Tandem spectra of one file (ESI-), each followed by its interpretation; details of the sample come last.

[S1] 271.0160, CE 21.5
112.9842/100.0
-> Likely inorganic or metal-containing ion. A better scan would help confirm this. Confidence 0.78. Observed at 2292 s.

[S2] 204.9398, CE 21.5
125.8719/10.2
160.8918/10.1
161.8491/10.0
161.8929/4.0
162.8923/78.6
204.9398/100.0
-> Likely inorganic or metal-containing ion. Confidence 0.80. Observed at 2288 s.

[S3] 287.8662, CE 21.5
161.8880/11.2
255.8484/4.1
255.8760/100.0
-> Likely inorganic or metal-containing ion. A better scan would help confirm this. Confidence 0.78. Observed at 2290 s.

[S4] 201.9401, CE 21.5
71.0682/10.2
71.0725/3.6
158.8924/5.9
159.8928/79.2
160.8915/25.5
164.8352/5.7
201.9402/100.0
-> Likely inorganic or metal-containing ion. Confidence 0.80. Observed at 2296 s.

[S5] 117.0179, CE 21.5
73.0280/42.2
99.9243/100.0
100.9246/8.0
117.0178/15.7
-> Likely inorganic or metal-containing ion. Confidence 0.80. The spectrum may be mixed. Observed at 2296 s.

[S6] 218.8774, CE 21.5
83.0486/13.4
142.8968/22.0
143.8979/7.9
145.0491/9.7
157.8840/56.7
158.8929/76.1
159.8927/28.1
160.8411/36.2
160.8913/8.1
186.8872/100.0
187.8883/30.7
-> Likely inorganic or metal-containing ion. Confidence 0.80. Observed at 2288 s.

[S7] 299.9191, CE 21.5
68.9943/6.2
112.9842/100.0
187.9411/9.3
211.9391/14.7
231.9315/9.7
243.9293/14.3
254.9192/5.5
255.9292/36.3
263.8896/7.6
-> Likely inorganic or metal-containing ion. Confidence 0.80. Observed at 2296 s.

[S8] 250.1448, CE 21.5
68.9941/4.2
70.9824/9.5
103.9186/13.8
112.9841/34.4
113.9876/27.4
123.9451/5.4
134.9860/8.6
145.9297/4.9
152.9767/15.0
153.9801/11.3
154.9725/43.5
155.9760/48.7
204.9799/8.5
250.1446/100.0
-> Likely inorganic or metal-containing ion. Confidence 0.80. The spectrum may be mixed. Observed at 2286 s.

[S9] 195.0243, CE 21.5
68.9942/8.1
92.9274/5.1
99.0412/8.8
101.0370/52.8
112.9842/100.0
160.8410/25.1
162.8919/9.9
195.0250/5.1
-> Likely inorganic or metal-containing ion. Confidence 0.80. Observed at 2287 s.

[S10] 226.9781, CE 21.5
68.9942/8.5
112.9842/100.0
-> Likely inorganic or metal-containing ion. A better scan would help confirm this. Confidence 0.78. Observed at 2297 s.

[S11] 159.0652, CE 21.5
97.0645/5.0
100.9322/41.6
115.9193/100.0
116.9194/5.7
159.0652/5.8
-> Likely inorganic or metal-containing ion. Confidence 0.80. The spectrum may be mixed. Observed at 2282 s.

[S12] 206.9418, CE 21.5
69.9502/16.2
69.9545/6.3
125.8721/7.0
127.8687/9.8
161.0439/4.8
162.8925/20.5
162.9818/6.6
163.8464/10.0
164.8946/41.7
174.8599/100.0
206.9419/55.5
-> Likely inorganic or metal-containing ion. Confidence 0.80. The spectrum may be mixed. Observed at 2293 s.

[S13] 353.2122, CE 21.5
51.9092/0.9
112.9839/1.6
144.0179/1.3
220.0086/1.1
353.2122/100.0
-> Tentative composition C23H29O3-. A better scan would help confirm this. Observed at 2288 s.

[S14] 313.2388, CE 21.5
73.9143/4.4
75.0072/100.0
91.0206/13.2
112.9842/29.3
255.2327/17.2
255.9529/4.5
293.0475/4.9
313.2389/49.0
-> C18H33O4-; most likely C18H34O4 as [M-H]-. No structure assigned. Much of the strong signal is not assigned to this ion. Observed at 2287 s.

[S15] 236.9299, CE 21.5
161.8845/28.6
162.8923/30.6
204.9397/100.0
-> Likely inorganic or metal-containing ion. Confidence 0.80. Observed at 2297 s.

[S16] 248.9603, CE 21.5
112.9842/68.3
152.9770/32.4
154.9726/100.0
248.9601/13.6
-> Likely inorganic or metal-containing ion. Confidence 0.80. Observed at 2289 s.

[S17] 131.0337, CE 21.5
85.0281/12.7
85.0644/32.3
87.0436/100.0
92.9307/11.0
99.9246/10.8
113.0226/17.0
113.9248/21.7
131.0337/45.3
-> Losses from the precursor: H2O to 113.0226, CO2 to 87.0436, CH2O2 to 85.0281. Observed at 2282 s.

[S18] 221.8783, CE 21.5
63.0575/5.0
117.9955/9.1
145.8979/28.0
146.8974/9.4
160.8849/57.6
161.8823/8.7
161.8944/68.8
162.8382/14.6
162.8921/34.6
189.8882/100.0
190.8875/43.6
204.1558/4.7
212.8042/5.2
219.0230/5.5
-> Likely inorganic or metal-containing ion. Confidence 0.80. Observed at 2283 s.

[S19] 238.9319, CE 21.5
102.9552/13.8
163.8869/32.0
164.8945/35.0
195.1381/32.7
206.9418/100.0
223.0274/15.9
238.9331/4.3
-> Likely inorganic or metal-containing ion. Confidence 0.80. Observed at 2297 s.

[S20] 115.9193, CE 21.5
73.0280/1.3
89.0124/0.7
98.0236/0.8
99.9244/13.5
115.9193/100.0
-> Likely inorganic or metal-containing ion. Confidence 0.80. Observed at 2282 s.

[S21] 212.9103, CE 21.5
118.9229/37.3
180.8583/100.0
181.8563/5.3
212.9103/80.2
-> Likely inorganic or metal-containing ion. Confidence 0.80. The spectrum may be mixed. Observed at 2291 s.

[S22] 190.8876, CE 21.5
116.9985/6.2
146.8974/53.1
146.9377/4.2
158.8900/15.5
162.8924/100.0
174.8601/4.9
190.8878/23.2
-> Likely inorganic or metal-containing ion. Confidence 0.80. Observed at 2288 s.

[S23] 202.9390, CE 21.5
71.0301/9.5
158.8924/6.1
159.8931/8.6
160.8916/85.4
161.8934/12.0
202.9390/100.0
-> Likely inorganic or metal-containing ion. Confidence 0.80. Observed at 2282 s.

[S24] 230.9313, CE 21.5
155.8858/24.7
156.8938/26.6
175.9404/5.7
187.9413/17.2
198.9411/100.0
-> Likely inorganic or metal-containing ion. Confidence 0.80. Observed at 2284 s.

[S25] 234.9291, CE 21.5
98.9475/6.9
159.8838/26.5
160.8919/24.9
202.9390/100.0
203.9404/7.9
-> Likely inorganic or metal-containing ion. Confidence 0.80. Observed at 2296 s.

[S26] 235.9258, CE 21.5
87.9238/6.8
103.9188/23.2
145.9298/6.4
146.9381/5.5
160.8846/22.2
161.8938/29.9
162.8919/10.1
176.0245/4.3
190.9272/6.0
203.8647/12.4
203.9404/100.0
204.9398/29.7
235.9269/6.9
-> Likely inorganic or metal-containing ion. Confidence 0.80. Observed at 2297 s.

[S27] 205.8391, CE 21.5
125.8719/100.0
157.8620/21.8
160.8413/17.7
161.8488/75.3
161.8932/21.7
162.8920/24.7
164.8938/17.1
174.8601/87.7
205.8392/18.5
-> Likely inorganic or metal-containing ion. Confidence 0.80. Observed at 2290 s.

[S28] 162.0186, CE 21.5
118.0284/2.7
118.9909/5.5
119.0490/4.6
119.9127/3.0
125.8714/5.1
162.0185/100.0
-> Likely inorganic or metal-containing ion. A better scan would help confirm this. Confidence 0.78. The spectrum may be mixed. Observed at 2287 s.

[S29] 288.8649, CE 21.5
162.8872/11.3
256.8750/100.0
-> Likely inorganic or metal-containing ion. A better scan would help confirm this. Confidence 0.78. Observed at 2289 s.

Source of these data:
Sample origin: Solanum lycopersicum
Acquired on: Thermo Q Exactive Plus Orbitrap
Preparation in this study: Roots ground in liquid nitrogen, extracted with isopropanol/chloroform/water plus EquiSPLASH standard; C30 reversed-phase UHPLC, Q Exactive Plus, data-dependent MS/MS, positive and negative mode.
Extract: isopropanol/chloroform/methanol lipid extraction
Material: roots
Method: C30 reversed phase, negative mode
Treatment: control (no waterlogging)
Strain: Moneymaker
Project: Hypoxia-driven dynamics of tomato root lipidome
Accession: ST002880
